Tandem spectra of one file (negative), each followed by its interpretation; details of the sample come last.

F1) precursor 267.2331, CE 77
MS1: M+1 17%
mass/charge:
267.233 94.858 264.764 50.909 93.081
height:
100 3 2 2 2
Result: Tentative composition C17H31O2-. Possibly formed in the source. Eluted at 155 s.

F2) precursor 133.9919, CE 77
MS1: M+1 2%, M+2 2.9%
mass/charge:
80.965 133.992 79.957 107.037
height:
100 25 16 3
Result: Likely 2-cyanoethanesulfonic acid, N#CCCS(=O)(=O)O (C3H5NO3S, [M-H]-). Likely class: Organic sulfonic acids and derivatives. Eluted at 155 s.
Ranked candidates for C3H5NO3S [M-H]-: 2-cyanoethanesulfonic acid, N#CCCS(=O)(=O)O: 78% | none of these: 22%

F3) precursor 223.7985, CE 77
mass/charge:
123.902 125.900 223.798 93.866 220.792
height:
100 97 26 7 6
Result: Reads as inorganic or metal-containing ion. Eluted at 155 s.

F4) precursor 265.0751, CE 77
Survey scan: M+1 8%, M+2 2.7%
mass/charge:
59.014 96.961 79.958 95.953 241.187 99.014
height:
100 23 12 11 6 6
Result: Ion formula C10H17O6S-; adduct and structure open. A better scan would help confirm this. Eluted at 157 s.

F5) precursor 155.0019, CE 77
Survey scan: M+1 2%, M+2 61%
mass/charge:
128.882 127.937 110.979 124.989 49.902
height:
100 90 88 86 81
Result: Tentative composition C3H7O5S-. A better scan would help confirm this. Much of the strong signal is not assigned to this ion. Eluted at 157 s.

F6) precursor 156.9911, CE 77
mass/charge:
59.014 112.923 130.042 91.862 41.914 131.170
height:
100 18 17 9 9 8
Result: Losses from the precursor: H3PO4 to 59.014. The spectrum may be mixed. Eluted at 158 s.

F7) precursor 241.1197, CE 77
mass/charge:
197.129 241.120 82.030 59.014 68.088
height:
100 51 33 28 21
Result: Losses from the precursor: CO2 to 197.129. Ion C11H17N2O4-, likely [M-H]- of C11H18N2O4; structure open. The spectrum may be mixed. Eluted at 158 s.
Ranked candidates for C11H18N2O4 [M-H]-: Pyroglutamylleucine, CC(C)CC(NC(=O)C1CCC(=O)N1)C(=O)O: 37% | none of these: 63%

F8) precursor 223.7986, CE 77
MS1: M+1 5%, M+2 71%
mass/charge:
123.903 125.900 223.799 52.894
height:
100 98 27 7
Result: Reads as inorganic or metal-containing ion. A better scan would help confirm this. Eluted at 159 s.

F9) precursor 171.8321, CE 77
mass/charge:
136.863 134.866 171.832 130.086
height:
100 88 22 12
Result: Reads as inorganic or metal-containing ion. A better scan would help confirm this. Eluted at 159 s.

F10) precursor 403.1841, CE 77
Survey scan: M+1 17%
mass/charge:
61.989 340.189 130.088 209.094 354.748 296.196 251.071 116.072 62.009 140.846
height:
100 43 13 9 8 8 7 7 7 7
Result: Not annotated. Eluted at 160 s.

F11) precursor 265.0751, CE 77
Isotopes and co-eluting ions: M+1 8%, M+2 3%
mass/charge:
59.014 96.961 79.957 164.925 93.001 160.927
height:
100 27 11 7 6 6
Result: Ion C10H17O6S-, likely [M-H]- of C10H18O6S; structure open. A better scan would help confirm this. Eluted at 161 s.

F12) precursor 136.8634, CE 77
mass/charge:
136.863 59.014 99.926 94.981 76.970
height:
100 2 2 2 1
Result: Reads as inorganic or metal-containing ion. Eluted at 161 s.

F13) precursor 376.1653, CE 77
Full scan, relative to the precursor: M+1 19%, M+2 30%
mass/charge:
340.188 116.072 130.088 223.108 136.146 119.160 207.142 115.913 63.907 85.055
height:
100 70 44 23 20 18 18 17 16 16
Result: Losses from the precursor: HCl to 340.188. Ion C16H27ClN3O5-, likely [M+Cl]- of C16H27N3O5; structure open. Another ion of the same compound would help confirm this. Eluted at 163 s.

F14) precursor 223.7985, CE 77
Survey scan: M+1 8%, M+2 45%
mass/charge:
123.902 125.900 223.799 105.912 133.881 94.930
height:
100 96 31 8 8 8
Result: Reads as inorganic or metal-containing ion. A better scan would help confirm this. Eluted at 163 s.

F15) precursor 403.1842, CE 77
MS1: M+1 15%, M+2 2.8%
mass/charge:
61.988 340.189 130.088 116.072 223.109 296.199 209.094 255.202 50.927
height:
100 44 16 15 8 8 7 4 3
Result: Ranked ion formulas (unconfirmed): C16H27N4O8-, score 0.42; C17H31N4O3S2-, score 0.09. Eluted at 163 s.

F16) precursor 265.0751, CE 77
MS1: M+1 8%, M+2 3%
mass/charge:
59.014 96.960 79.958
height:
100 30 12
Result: Ion C10H17O6S-, likely [M-H]- of C10H18O6S; structure open. A better scan would help confirm this. Eluted at 164 s.

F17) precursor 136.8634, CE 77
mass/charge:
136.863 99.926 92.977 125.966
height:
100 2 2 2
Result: Reads as inorganic or metal-containing ion. A better scan would help confirm this. Eluted at 165 s.

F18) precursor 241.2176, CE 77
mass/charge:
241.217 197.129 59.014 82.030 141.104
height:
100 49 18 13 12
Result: Tentative composition C15H29O2-. The spectrum may be mixed. Eluted at 165 s.

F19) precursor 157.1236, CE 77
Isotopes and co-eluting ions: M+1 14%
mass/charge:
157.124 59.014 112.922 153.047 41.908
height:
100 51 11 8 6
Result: Ion C9H17O2-, likely [M-H]- of C9H18O2; structure open. Eluted at 166 s.
Ranked candidates for C9H18O2 [M-H]-: Heptyl acetate, CCCCCCCOC(C)=O: 32% | none of these: 68%

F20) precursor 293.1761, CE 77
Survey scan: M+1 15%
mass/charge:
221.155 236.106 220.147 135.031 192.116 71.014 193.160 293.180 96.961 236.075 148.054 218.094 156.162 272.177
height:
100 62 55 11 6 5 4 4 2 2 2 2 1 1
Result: Peaks explained: 221.155 C14H21O2-, 71.014 C3H3O2-. [M-H]- of C17H26O4; best candidate, uncertain: CC(C)(C)C1=CC(O)(CCC(=O)O)C=C(C(C)(C)C)C1=O. Likely class: Prenol lipids. Eluted at 166 s.
Ranked candidates for C17H26O4 [M-H]-: CC(C)(C)C1=CC(O)(CCC(=O)O)C=C(C(C)(C)C)C1=O: 53% | 2-(3,5-ditert-butyl-4-hydroxyphenoxy)propanoic acid, CC(Oc1cc(C(C)(C)C)c(O)c(C(C)(C)C)c1)C(=O)O: 14% | none of these: 33%

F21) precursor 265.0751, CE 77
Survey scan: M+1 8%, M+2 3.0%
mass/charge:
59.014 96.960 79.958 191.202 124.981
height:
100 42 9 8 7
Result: Ion C10H17O6S-, likely [M-H]- of C10H18O6S; structure open. A better scan would help confirm this. Eluted at 167 s.

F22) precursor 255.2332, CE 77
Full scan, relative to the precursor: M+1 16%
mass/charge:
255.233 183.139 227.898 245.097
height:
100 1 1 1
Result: Ion formula C16H31O2-; adduct and structure open. Possibly formed in the source. Eluted at 168 s.

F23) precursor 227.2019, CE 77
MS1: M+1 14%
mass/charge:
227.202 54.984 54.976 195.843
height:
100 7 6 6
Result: Ion formula C14H27O2-; adduct and structure open. Possibly formed in the source. Eluted at 168 s.

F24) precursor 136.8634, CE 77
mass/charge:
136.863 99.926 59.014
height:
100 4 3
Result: Reads as inorganic or metal-containing ion. A better scan would help confirm this. Eluted at 168 s.

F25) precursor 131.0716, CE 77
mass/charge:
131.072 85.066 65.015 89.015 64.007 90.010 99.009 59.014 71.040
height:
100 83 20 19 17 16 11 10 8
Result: Losses from the precursor: CH2O2 to 85.066. Ion formula C6H11O3-; adduct and structure open. A better scan would help confirm this. Eluted at 168 s.

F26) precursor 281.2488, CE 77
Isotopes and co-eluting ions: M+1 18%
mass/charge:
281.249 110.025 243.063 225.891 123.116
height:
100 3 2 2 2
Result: Ion formula C18H33O2-; adduct and structure open. Possibly formed in the source. Eluted at 169 s.

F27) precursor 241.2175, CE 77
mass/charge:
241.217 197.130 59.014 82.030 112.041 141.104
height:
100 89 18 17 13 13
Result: Tentative composition C15H29O2-. The spectrum may be mixed. Eluted at 169 s.

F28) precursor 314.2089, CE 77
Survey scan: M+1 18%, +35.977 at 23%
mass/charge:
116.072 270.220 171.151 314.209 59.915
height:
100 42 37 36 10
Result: Losses from the precursor: CO2 to 270.220. Fragments: 270.220 C14H28N3O2-, 116.072 C5H10NO2-. Likely CC(C)C(N)C(=O)NC(C(=O)NC(C(=O)O)C(C)C)C(C)C or a close isomer (C15H29N3O4, [M-H]-). Eluted at 169 s.
Ranked candidates for C15H29N3O4 [M-H]-: CC(C)C(N)C(=O)NC(C(=O)NC(C(=O)O)C(C)C)C(C)C: 71% | none of these: 29%

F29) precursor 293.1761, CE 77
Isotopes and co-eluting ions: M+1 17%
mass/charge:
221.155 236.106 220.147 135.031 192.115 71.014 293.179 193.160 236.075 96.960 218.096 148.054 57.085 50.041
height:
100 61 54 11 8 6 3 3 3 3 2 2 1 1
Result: [M-H]- of C17H26O4; best candidate, uncertain: CC(C)(C)C1=CC(O)(CCC(=O)O)C=C(C(C)(C)C)C1=O. Likely class: Prenol lipids. Eluted at 170 s.
Ranked candidates for C17H26O4 [M-H]-: CC(C)(C)C1=CC(O)(CCC(=O)O)C=C(C(C)(C)C)C1=O: 53% | 2-(3,5-ditert-butyl-4-hydroxyphenoxy)propanoic acid, CC(Oc1cc(C(C)(C)C)c(O)c(C(C)(C)C)c1)C(=O)O: 14% | none of these: 33%

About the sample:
Species: Escherichia coli
Instrument: Thermo Orbitrap Exploris 240
Time: 4 h
Material: bacterial cell pellet
Dose: 4x MIC
Strain: clinical isolate
Dataset: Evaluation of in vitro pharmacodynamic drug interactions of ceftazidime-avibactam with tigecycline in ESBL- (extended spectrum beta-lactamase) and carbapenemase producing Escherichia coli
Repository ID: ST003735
